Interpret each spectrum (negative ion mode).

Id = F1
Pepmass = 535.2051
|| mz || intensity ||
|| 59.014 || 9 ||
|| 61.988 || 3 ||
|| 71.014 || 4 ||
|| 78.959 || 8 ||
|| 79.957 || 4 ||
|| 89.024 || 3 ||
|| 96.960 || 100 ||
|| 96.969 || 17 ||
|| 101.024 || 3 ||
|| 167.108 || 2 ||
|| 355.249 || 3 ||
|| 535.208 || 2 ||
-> Tentative formulas, best first: C24H41O7P2S- 0.57. Top candidate: [M-H]- of C24H42O7P2S. Assuming C24H41O7P2S-: peaks explained: 96.969 H2O4P-, 96.960 HO4S-, 78.959 O3P-, 59.014 C2H3O2-. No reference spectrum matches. Energy setting: 27.5.

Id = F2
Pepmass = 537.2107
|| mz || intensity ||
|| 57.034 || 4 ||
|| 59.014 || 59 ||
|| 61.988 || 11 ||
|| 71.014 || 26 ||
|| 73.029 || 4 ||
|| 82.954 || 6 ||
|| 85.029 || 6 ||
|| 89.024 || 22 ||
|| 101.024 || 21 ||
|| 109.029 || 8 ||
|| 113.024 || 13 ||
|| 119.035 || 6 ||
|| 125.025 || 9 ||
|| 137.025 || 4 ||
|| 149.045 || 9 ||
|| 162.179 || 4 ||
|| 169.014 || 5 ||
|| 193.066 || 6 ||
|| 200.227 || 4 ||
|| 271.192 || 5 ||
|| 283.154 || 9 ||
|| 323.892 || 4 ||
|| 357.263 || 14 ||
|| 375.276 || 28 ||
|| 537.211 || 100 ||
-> Tentative composition C24H38ClO11-. (p = 0.77). Energy setting: 27.5.
Annotated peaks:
- m/z 537.211 C24H38ClO11- precursor
- m/z 283.154 C15H23O5-
- m/z 271.192 C15H27O4-
- m/z 193.066 C14H9O-
- m/z 169.014 C7H5O5-
- m/z 149.045 C5H9O5-
- m/z 137.025 C7H5O3-
- m/z 125.025 C6H5O3-
- m/z 119.035 C4H7O4-
- m/z 113.024 C5H5O3-
- m/z 109.029 C6H5O2-
- m/z 101.024 C4H5O3-
- m/z 89.024 C3H5O3-
- m/z 85.029 C4H5O2-
- m/z 82.954 ClO3-
- m/z 73.029 C3H5O2-
- m/z 71.014 C3H3O2-
- m/z 59.014 C2H3O2-
- m/z 57.034 C3H5O-

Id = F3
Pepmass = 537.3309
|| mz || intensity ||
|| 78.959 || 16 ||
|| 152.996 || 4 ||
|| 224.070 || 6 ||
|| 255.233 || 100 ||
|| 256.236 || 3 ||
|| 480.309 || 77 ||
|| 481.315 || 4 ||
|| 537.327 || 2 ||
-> Likely formula C25H51N2O8P ([M-H]-, ion C25H50N2O8P-). Class: Glycerophospholipids. (p = 0.84). Energy setting: 27.5.
Annotated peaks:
- m/z 537.327 C25H50N2O8P- precursor
- m/z 480.309 C23H47NO7P- (loss of C2H3NO)
- m/z 255.233 C16H31O2-
- m/z 224.070 C7H15NO5P-
- m/z 152.996 C3H6O5P-
- m/z 78.959 O3P-
Chance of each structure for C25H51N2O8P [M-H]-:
- CCCCCCCCCCCCCCCC(=O)OCC(COP(=O)(O)OCCN(C)C)OC(=O)NC (in silico), p=15%
- not listed, p=85%

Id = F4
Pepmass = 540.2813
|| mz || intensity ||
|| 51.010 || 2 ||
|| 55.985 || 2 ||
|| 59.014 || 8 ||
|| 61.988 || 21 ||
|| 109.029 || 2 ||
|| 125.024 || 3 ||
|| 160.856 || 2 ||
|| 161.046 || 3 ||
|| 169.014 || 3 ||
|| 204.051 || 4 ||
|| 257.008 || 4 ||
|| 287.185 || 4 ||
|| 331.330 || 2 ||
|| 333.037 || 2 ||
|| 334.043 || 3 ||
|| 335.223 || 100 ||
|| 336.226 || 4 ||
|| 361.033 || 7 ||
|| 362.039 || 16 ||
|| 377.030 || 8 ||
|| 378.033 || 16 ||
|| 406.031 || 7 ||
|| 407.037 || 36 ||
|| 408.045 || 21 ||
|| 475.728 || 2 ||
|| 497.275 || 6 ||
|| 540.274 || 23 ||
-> Tentative composition C27H42NO10-. (p = 0.57). Energy setting: 27.5.
Annotated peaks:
- m/z 497.275 C26H41O9- (loss of HNCO)
- m/z 335.223 C20H31O4-
- m/z 204.051 C7H10NO6-
- m/z 59.014 C2H3O2-

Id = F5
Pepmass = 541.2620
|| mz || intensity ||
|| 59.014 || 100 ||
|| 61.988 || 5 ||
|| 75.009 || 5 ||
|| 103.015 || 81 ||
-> Small ions: 59.014 C2H3O2-. Tentative formulas, best first: C22H41N2O13- 0.49; C23H45N2O8S2- 0.13. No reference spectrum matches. Energy setting: 27.5.

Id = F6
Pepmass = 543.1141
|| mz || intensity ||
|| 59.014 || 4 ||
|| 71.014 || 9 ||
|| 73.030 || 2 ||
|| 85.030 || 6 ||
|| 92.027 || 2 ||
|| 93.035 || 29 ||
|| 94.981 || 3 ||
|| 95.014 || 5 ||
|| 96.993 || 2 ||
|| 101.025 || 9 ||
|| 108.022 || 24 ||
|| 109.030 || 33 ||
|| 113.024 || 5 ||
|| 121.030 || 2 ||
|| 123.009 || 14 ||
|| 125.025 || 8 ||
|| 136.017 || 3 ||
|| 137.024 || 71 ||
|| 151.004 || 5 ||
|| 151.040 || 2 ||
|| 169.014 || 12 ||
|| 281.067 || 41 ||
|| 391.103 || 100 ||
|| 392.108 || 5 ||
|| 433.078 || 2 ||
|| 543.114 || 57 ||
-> Tentatively O=C(OC1C(Oc2ccc(O)cc2)OC(CO)C(O)C1OC(=O)c1ccc(O)cc1)c1cc(O)c(O)c(O)c1 or a related isomer (C26H24O13, [M-H]-). (p = 0.51). Energy setting: 27.5.
Annotated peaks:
- m/z 543.114 C26H23O13- precursor
- m/z 391.103 C19H19O9-
- m/z 281.067 C13H13O7-
- m/z 169.014 C7H5O5-
- m/z 137.024 C7H5O3-
- m/z 125.025 C6H5O3-
- m/z 113.024 C5H5O3-
- m/z 109.030 C6H5O2-
- m/z 108.022 C6H4O2-•
- m/z 101.025 C4H5O3-
- m/z 95.014 C5H3O2-
- m/z 93.035 C6H5O-
- m/z 85.030 C4H5O2-
- m/z 71.014 C3H3O2-
Chance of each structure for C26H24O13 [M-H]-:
- hyemaloside B, O=C(OCC1OC(Oc2ccc(O)cc2)C(OC(=O)c2cc(O)c(O)c(O)c2)C(O)C1O)c1ccc(O)cc1, p=16%
- O=C(OC1C(Oc2ccc(O)cc2)OC(CO)C(O)C1OC(=O)c1ccc(O)cc1)c1cc(O)c(O)c(O)c1, p=4%
- not listed, p=80%

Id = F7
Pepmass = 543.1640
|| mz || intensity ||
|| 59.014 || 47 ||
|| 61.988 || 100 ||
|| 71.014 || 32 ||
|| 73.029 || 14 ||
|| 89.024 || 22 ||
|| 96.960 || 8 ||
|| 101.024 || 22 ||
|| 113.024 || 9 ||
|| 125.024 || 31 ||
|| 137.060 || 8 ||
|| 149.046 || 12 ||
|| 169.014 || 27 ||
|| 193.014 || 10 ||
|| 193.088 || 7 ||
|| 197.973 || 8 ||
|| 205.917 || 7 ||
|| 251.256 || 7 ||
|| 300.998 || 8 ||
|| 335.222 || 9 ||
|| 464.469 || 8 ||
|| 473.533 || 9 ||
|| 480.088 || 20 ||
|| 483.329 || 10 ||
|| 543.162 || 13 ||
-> Small ions: 149.046 C5H9O5-, 125.024 C6H5O3-, 113.024 C5H5O3-, 101.024 C4H5O3-, 89.024 C3H5O3-, 73.029 C3H5O2-, 71.014 C3H3O2-, 59.014 C2H3O2-. Tentative formulas, best first: C23H31N2O11S- 0.12. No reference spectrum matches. Energy setting: 27.5.

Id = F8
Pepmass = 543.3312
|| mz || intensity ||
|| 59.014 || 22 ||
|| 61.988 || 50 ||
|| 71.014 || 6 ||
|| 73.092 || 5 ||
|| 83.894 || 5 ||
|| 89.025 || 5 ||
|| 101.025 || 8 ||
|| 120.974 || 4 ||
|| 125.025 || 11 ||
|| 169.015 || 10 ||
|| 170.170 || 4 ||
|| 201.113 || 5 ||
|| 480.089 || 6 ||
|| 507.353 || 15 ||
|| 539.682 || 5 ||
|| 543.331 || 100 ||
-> Small ions: 125.025 C6H5O3-, 101.025 C4H5O3-, 89.025 C3H5O3-, 71.014 C3H3O2-, 59.014 C2H3O2-. No formula scored well. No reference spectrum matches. Energy setting: 27.5.

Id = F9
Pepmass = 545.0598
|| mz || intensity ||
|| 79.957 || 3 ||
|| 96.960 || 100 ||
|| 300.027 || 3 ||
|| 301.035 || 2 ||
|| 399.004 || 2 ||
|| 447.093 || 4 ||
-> Reads as inorganic or metal-containing ion. (p = 0.80). Energy setting: 27.5.

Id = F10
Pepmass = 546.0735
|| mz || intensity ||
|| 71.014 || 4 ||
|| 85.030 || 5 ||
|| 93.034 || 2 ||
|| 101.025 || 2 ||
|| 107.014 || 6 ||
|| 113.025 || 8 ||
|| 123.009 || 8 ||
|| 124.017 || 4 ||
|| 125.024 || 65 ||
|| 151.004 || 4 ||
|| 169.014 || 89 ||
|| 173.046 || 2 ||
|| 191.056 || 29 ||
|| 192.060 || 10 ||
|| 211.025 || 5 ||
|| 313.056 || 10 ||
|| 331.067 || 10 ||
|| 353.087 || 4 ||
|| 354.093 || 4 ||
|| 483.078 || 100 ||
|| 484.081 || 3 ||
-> Small ions: 125.024 C6H5O3-, 113.025 C5H5O3-, 85.030 C4H5O2-. No formula scored well. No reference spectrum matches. Energy setting: 27.5.

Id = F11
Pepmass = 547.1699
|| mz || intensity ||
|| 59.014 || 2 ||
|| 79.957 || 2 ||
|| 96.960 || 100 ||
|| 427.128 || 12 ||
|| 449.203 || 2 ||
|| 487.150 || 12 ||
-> Tentative composition C20H35O15S-. (p = 0.58). Energy setting: 27.5.
Annotated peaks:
- m/z 487.150 C18H31O13S- (loss of C2H4O2)
- m/z 427.128 C16H27O11S-
- m/z 96.960 HO4S-

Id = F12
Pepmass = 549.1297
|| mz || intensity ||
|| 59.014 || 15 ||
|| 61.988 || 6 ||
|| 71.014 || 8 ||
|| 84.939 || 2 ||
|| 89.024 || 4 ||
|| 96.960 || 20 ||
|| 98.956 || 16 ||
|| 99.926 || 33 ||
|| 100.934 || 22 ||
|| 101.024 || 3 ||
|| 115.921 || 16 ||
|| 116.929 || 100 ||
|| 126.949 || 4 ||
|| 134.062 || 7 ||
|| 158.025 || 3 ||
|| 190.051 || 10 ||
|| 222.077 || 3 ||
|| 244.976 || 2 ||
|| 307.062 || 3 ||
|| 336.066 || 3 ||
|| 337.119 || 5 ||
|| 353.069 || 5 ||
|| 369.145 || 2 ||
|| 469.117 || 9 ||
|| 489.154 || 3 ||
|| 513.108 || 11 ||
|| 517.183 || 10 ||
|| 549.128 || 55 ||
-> Mass differences fit 2 H2O to 513.108. Small ions: 71.014 C3H3O2-, 59.014 C2H3O2-. No formula scored well. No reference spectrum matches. Energy setting: 27.5.

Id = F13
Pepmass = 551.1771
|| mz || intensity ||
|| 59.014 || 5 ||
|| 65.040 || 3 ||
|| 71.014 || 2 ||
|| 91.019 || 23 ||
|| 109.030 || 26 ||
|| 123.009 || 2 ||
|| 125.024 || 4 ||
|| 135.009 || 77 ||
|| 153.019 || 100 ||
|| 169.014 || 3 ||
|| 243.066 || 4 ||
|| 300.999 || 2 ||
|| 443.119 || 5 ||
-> Likely formula C26H32O13 ([M-H]-, ion C26H31O13-). Class: Organooxygen compounds. (p = 1.00). Energy setting: 27.5.
Annotated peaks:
- m/z 443.119 C19H23O12-
- m/z 243.066 C14H11O4-
- m/z 153.019 C7H5O4-
- m/z 109.030 C6H5O2-
- m/z 59.014 C2H3O2-
Chance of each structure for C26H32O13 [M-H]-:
- benzyl 2-neohesperidosyloxy-6-hydroxybenzoate, CC1OC(OC2C(Oc3cccc(O)c3C(=O)OCc3ccccc3)OC(CO)C(O)C2O)C(O)C(O)C1O, p=24%
- not listed, p=76%

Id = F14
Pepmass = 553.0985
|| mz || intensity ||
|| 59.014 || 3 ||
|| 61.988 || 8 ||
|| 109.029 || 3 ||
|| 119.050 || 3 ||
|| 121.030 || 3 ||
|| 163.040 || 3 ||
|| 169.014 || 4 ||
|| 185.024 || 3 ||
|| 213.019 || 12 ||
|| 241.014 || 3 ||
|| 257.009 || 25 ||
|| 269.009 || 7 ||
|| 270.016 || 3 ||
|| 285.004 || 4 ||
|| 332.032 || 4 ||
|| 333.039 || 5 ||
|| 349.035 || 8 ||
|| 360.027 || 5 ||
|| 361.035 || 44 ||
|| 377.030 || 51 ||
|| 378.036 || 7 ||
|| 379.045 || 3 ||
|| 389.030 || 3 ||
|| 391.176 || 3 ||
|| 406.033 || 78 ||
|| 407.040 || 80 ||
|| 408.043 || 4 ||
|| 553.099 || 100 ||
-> Tentative composition C27H21O13-. (p = 0.81). Energy setting: 27.5.
Annotated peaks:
- m/z 553.099 C27H21O13- precursor
- m/z 407.040 C21H11O9-
- m/z 169.014 C7H5O5-
- m/z 163.040 C9H7O3-
- m/z 121.030 C7H5O2-
- m/z 119.050 C8H7O-

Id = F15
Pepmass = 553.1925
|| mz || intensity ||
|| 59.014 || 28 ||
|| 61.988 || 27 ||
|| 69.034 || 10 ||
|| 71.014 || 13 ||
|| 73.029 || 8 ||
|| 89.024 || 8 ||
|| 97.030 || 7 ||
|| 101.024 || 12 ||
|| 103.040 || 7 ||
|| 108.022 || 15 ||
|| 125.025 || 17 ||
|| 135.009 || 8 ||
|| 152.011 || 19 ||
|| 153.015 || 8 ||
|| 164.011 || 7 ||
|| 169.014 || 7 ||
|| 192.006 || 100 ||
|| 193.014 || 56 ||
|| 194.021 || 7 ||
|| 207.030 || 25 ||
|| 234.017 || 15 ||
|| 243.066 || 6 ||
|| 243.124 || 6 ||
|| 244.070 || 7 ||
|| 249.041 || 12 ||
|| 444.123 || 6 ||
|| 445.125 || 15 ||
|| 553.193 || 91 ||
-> Tentative composition C26H33O13-. (p = 0.82). Energy setting: 27.5.
Annotated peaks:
- m/z 553.193 C26H33O13- precursor
- m/z 249.041 C12H9O6-
- m/z 243.124 C12H19O5-
- m/z 243.066 C14H11O4-
- m/z 234.017 C11H6O6-•
- m/z 207.030 C10H7O5-
- m/z 193.014 C9H5O5-
- m/z 169.014 C7H5O5-
- m/z 152.011 C7H4O4-•
- m/z 125.025 C6H5O3-
- m/z 108.022 C6H4O2-•
- m/z 103.040 C4H7O3-
- m/z 101.024 C4H5O3-
- m/z 97.030 C5H5O2-
- m/z 89.024 C3H5O3-
- m/z 73.029 C3H5O2-
- m/z 71.014 C3H3O2-
- m/z 69.034 C4H5O-
- m/z 59.014 C2H3O2-

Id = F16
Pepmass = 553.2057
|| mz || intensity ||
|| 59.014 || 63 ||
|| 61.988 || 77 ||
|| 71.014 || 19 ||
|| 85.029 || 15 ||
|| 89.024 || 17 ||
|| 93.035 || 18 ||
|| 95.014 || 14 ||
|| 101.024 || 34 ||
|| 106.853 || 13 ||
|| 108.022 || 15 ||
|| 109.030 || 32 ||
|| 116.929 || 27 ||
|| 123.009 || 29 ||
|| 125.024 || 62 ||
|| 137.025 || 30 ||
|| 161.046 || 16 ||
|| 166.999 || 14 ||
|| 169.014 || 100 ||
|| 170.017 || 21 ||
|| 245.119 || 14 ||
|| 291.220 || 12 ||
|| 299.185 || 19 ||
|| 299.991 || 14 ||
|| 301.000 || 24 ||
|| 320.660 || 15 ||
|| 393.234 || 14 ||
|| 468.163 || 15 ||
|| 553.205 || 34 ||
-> Small ions: 161.046 C6H9O5-, 125.024 C6H5O3-, 109.030 C6H5O2-, 101.024 C4H5O3-, 95.014 C5H3O2-, 93.035 C6H5O-, 89.024 C3H5O3-, 85.029 C4H5O2-, 71.014 C3H3O2-, 59.014 C2H3O2-. No formula scored well. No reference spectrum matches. Energy setting: 27.5.

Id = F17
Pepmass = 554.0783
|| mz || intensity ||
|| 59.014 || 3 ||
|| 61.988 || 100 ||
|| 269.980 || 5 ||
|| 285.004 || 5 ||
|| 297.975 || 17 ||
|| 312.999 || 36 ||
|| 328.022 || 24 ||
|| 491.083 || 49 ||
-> Tentative formulas, best first: C14H26N3O16P2- 0.21. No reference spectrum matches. Energy setting: 27.5.

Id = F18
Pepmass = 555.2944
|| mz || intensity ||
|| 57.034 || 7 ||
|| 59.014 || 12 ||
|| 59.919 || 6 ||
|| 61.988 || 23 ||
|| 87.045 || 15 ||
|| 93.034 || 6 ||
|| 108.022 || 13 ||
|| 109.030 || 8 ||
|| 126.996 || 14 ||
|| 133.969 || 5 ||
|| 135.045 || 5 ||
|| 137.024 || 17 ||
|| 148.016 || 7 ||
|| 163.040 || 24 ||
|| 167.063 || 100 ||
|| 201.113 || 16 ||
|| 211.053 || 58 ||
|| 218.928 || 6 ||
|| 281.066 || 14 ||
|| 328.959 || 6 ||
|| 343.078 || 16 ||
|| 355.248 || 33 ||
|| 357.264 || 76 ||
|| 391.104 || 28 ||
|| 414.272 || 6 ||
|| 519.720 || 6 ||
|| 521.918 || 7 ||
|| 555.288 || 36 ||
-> Small ions: 109.030 C6H5O2-, 93.034 C6H5O-, 87.045 C4H7O2-, 59.014 C2H3O2-, 57.034 C3H5O-. No formula scored well. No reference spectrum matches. Energy setting: 27.5.

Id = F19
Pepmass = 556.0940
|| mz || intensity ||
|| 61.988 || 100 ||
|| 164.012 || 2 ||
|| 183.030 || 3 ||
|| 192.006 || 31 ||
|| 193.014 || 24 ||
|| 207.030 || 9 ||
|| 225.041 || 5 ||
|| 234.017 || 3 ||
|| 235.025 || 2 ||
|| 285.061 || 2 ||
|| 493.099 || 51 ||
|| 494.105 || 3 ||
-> Tentative formulas, best first: C22H22NO16- 0.89. Assuming C22H22NO16-: main product ions: 225.041 C10H9O6-, 207.030 C10H7O5-, 193.014 C9H5O5-. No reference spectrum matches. Energy setting: 27.5.

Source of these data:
Organism listed for the study: Bergenia purpurascens
MS platform: Q Exactive
Data set: Reference metabolome of Bergenia purpurascens, several tissues, redundant spectra removed
